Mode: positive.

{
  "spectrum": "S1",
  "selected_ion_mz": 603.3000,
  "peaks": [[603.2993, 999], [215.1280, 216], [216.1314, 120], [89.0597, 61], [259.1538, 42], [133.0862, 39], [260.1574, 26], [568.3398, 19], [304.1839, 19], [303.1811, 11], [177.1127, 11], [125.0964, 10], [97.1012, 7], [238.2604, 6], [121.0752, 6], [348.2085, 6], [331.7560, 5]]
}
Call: Likely formula C27H48O13 ([M+Na]+, ion C27H48NaO13+). Another ion of the same compound would help confirm this. RT = 6.7 min.
Assigned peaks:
89.0597: C4H9O2+
125.0964: C8H13O+
133.0862: C6H13O3+
177.1127: C8H17O4+
215.1280: C11H19O4+
259.1538: C13H23O5+
303.1811: C15H27O6+
603.2993: C27H48NaO13+ precursor

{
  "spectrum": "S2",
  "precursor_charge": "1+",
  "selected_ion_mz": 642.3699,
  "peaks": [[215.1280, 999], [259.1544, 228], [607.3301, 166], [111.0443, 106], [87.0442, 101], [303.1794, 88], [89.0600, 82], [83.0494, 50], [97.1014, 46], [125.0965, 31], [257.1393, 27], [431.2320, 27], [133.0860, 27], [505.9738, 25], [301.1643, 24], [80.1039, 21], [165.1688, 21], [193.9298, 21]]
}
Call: Tentative composition C29H56NO14+. RT = 6.9 min.
Assigned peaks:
83.0494: C5H7O+
87.0442: C4H7O2+
89.0600: C4H9O2+
97.1014: C7H13+
111.0443: C6H7O2+
215.1280: C11H19O4+
259.1544: C13H23O5+
303.1794: C15H27O6+

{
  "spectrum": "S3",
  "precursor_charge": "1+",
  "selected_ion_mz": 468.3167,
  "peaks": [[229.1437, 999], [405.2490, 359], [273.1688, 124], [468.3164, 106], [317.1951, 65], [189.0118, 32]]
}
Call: Ranked ion formulas (unconfirmed): C22H46NO9+ (score 0.43, explains 75%). RT = 7.0 min

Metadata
Source given for the study: environmental samples
Instrument: Q Exactive
Study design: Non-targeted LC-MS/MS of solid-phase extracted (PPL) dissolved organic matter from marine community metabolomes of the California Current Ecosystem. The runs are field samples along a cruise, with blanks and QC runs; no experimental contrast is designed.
Material: seawater dissolved organic matter
Extract: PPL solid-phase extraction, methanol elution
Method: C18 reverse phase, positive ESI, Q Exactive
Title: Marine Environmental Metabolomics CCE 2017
